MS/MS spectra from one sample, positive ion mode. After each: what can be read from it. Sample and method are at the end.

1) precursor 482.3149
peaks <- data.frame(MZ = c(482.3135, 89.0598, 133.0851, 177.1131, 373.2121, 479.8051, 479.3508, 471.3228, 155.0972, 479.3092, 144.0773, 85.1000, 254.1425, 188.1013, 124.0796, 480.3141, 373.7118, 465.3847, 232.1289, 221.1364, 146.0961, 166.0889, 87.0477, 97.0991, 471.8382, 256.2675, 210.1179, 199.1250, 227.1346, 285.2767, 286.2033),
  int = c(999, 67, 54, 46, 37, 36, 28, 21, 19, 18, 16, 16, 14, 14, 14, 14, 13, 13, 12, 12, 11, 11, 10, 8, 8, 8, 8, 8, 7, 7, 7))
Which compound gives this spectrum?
Small ions: 146.0961 C10H12N+, 89.0598 C4H9O2+. Often a marker: 89.0598 (polyethylene glycol unit); isomers are possible. No formula scored well. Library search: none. Elutes at 6.9 min.

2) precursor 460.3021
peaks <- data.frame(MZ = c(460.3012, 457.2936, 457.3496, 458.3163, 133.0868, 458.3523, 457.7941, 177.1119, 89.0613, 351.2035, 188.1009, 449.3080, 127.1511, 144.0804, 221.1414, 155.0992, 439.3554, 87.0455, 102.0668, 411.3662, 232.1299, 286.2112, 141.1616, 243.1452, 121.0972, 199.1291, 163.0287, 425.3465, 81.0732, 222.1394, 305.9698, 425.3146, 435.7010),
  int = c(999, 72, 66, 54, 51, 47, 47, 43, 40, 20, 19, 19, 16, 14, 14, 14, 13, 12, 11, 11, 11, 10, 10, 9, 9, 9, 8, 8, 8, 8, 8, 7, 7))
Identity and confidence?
Small ions: 144.0804 C10H10N+, 121.0972 C4H13N2O2+. No formula scored well. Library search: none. Elutes at 7.0 min.

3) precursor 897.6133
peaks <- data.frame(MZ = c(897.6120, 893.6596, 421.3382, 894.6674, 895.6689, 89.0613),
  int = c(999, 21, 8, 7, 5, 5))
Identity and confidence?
Best ion formula, uncertain: C44H90NaO16+. This ion alone may not settle the call. Elutes at 6.9 min.

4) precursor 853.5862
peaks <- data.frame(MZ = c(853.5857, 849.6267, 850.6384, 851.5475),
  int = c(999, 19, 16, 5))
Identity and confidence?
Best ion formula, uncertain: C42H86NaO15+. This ion alone may not settle the call. Elutes at 6.9 min.

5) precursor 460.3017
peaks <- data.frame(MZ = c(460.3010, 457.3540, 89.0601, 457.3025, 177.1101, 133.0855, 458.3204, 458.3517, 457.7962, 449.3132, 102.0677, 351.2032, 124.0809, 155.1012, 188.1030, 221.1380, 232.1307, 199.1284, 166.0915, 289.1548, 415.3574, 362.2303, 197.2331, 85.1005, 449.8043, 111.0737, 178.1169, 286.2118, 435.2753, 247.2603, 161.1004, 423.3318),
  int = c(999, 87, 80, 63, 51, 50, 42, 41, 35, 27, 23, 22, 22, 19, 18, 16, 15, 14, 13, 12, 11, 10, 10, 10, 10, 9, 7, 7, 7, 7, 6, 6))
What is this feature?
Small ions: 89.0601 C4H9O2+, 85.1005 C6H13+. Often a marker: 89.0601 (polyethylene glycol unit); isomers are possible. No formula scored well. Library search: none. Elutes at 6.9 min.

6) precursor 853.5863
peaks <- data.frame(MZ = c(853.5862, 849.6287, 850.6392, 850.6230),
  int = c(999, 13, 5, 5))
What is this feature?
Best ion formula, uncertain: C42H86NaO15+. This ion alone may not settle the call. Elutes at 7.0 min.

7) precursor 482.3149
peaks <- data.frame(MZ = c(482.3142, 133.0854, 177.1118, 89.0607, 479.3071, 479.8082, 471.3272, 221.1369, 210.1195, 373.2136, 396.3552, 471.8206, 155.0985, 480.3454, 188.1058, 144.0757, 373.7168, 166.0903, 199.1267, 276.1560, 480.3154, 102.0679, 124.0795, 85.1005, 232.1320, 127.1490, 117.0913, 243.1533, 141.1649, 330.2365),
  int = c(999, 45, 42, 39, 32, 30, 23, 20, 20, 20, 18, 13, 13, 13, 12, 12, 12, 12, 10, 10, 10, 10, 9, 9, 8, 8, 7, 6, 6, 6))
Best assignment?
Small ions: 117.0913 C6H13O2+, 85.1005 C6H13+. No formula scored well. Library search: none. Elutes at 6.9 min.

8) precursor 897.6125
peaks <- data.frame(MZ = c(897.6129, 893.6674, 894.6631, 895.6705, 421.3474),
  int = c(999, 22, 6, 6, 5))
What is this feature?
Best ion formula, uncertain: C44H90NaO16+. This ion alone may not settle the call. Elutes at 7.0 min.
